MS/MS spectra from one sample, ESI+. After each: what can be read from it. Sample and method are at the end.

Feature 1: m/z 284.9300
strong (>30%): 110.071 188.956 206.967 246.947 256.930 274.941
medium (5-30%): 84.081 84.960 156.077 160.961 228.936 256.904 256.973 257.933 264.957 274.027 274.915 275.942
Reads as inorganic or metal-containing ion. RT 0.2 min.

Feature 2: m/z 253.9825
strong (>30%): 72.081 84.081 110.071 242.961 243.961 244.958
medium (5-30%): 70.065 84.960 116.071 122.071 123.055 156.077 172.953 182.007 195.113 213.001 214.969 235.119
Unassigned. RT 0.2 min.

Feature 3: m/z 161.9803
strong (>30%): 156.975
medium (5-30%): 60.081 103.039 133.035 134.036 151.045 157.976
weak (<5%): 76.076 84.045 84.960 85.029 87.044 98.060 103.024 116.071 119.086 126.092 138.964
No annotation. RT 0.3 min.

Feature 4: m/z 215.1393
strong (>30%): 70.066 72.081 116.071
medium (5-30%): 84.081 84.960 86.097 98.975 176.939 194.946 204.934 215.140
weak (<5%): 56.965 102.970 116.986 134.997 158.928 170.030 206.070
[M+H]+ of C10H18N2O3; probably Valylproline, CC(C)C(N)C(=O)N1CCCC1C(=O)O or a near isomer. Class: Carboxylic acids and derivatives. RT 0.3 min.
Structure candidates for C10H18N2O3 [M+H]+, most likely first: Valylproline, CC(C)C(N)C(=O)N1CCCC1C(=O)O 72%; not listed 28%
Annotated peaks: m/z 70.066 C4H8N+ (loss of C6H11NO3); m/z 72.081 C4H10N+ (loss of C6H9NO3); m/z 84.081 C5H10N+ (loss of C5H9NO3); m/z 86.097 C5H12N+ (loss of C5H7NO3); m/z 116.071 C5H10NO2+ (loss of C5H9NO); m/z 215.140 C10H19N2O3+ (precursor)

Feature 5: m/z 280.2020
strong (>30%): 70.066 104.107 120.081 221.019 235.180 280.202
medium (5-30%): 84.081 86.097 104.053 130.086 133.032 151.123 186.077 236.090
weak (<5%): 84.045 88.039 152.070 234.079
The ion is C15H26N3O2+. This scan alone may not settle the call. RT 0.4 min.
Annotated peaks: m/z 70.066 C4H8N+; m/z 84.045 C4H6NO+ (loss of C11H20N2O); m/z 84.081 C5H10N+ (loss of C10H16N2O2); m/z 86.097 C5H12N+ (loss of C10H14N2O2); m/z 104.107 C5H14NO+ (loss of C10H12N2O); m/z 120.081 C8H10N+ (loss of C7H16N2O2); m/z 130.086 C6H12NO2+ (loss of C9H14N2); m/z 151.123 C9H15N2+ (loss of C6H11NO2); m/z 152.070 C8H10NO2+ (loss of C7H16N2); m/z 235.180 C14H23N2O+ (loss of CH3NO); m/z 280.202 C15H26N3O2+ (precursor)

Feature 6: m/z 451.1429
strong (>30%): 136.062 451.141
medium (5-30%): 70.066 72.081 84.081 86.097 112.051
By mass alone: 112.051 C4H6N3O+, 86.097 C5H12N+, 84.081 C5H10N+, 72.081 C4H10N+, 70.066 C4H8N+. RT 0.4 min.

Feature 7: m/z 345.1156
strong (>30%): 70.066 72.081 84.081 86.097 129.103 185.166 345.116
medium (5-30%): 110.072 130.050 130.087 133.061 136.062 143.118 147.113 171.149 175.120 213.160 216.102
By mass alone: 147.113 C6H15N2O2+, 130.087 C6H12NO2+, 130.050 C5H8NO3+, 129.103 C6H13N2O+, 86.097 C5H12N+, 84.081 C5H10N+, 72.081 C4H10N+, 70.066 C4H8N+. RT 0.4 min.

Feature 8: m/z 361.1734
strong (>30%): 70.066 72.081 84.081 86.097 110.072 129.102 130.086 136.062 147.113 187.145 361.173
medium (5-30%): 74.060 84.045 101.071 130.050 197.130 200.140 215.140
Ion C14H25N4O7+, likely [M+H]+ of C14H24N4O7; structure open. This scan alone may not settle the call. RT 0.4 min.
Annotated peaks: m/z 70.066 C4H8N+; m/z 72.081 C4H10N+; m/z 74.060 C3H8NO+; m/z 84.045 C4H6NO+; m/z 84.081 C5H10N+; m/z 86.097 C5H12N+; m/z 101.071 C4H9N2O+; m/z 110.072 C5H8N3+; m/z 129.102 C6H13N2O+; m/z 130.050 C5H8NO3+; m/z 130.086 C6H12NO2+; m/z 147.113 C6H15N2O2+; m/z 187.145 C9H19N2O2+ (loss of C5H6N2O5); m/z 197.130 C10H17N2O2+ (loss of C4H8N2O5); m/z 200.140 C9H18N3O2+ (loss of C5H7NO5); m/z 215.140 C10H19N2O3+ (loss of C4H6N2O4); m/z 361.173 C14H25N4O7+ (precursor)

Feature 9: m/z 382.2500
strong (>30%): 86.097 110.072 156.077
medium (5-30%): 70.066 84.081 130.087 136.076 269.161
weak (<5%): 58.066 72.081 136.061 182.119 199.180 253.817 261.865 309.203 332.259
Formula candidates: C23H32N3O2+ 0.15. By mass alone: 156.077 C6H10N3O2+, 136.076 C8H10NO+, 130.087 C6H12NO2+, 110.072 C5H8N3+, 86.097 C5H12N+, 84.081 C5H10N+, 70.066 C4H8N+. RT 0.4 min.

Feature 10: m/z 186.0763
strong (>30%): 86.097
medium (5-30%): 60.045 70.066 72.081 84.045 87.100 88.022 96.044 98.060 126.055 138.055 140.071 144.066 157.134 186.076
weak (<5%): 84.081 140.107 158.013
[M+H-2H2O]+ of C8H15NO6; best candidate, uncertain: N-acetylglucosamine, CC(=O)NC1C(O)OC(CO)C(O)C1O. RT 0.4 min.
Structure candidates, most likely first: N-acetylglucosamine, CC(=O)NC1C(O)OC(CO)C(O)C1O as [M+H-2H2O]+ 58%; CC(=O)NC1C2OCC(O2)C(O)C1O as [M+H-H2O]+ 6%; N-Acetyl-D-Mannosamine, CC(=O)NC(C=O)C(O)C(O)C(O)CO as [M+H-2H2O]+ 4%; CC(=O)NC1=CC(O)C(CO)OC1O as [M+H-H2O]+ 4%; not listed 28%
Annotated peaks: m/z 60.045 C2H6NO+ (loss of C6H6O3); m/z 70.066 C4H8N+ (loss of C4H4O4); m/z 72.081 C4H10N+ (loss of C4H2O4); m/z 84.045 C4H6NO+ (loss of C4H6O3); m/z 86.097 C5H12N+ (loss of C3O4); m/z 96.044 C5H6NO+ (loss of C3H6O3); m/z 98.060 C5H8NO+ (loss of C3H4O3); m/z 126.055 C6H8NO2+ (loss of C2H4O2); m/z 138.055 C7H8NO2+ (loss of CH4O2); m/z 140.071 C7H10NO2+ (loss of CH2O2); m/z 144.066 C6H10NO3+ (loss of C2H2O); m/z 186.076 C8H12NO4+ (precursor)

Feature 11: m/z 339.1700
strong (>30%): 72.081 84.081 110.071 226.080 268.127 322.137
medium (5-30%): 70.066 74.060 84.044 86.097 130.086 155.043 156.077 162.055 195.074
By mass alone: 130.086 C6H12NO2+, 110.071 C5H8N3+, 86.097 C5H12N+, 84.081 C5H10N+, 84.044 C4H6NO+, 74.060 C3H8NO+, 72.081 C4H10N+, 70.066 C4H8N+. RT 0.5 min.

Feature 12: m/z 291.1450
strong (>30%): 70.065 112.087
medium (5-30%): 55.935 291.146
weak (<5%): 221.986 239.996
Formula candidates: C14H19N4O3+ 0.70. If right, neutral C14H18N4O3, [M+H]+. Under C14H19N4O3+: main product ions: 112.087 C5H10N3+, 70.065 C4H8N+. RT 2.2 min.

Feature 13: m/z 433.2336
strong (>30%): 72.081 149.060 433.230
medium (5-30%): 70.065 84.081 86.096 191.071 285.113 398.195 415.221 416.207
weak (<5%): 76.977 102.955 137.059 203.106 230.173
Formula candidates: C23H33N2O6+ 0.86. If right, neutral C23H32N2O6, [M+H]+. Under C23H33N2O6+: fragment formulas: 416.207 C23H30NO6+, 415.221 C23H31N2O5+, 398.195 C23H28NO5+, 285.113 C17H17O4+, 191.071 C11H11O3+, 149.060 C9H9O2+, 86.096 C5H12N+, 84.081 C5H10N+, 72.081 C4H10N+, 70.065 C4H8N+. RT 2.2 min.

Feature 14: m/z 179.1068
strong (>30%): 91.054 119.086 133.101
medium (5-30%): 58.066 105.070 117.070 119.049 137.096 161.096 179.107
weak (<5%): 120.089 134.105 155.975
Ion C11H15O2+, likely [M+H]+ of C11H14O2; structure open. RT 2.6 min.
Annotated peaks: m/z 91.054 C7H7+ (loss of C4H8O2); m/z 105.070 C8H9+ (loss of C3H6O2); m/z 117.070 C9H9+ (loss of C2H6O2); m/z 119.049 C8H7O+ (loss of C3H8O); m/z 119.086 C9H11+ (loss of C2H4O2); m/z 133.101 C10H13+ (loss of CH2O2); m/z 137.096 C9H13O+ (loss of C2H2O); m/z 161.096 C11H13O+ (loss of H2O); m/z 179.107 C11H15O2+ (precursor)

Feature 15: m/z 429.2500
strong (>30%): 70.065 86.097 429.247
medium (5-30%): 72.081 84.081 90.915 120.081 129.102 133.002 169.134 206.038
By mass alone: 169.134 C9H17N2O+, 129.102 C6H13N2O+, 120.081 C8H10N+, 86.097 C5H12N+, 84.081 C5H10N+, 72.081 C4H10N+, 70.065 C4H8N+. RT 2.6 min.

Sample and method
Organism: Mus musculus
Mass spectrometer: Q Exactive
Run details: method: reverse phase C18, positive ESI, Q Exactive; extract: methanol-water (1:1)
Study: ABX 3D Mouse Plates 1-16
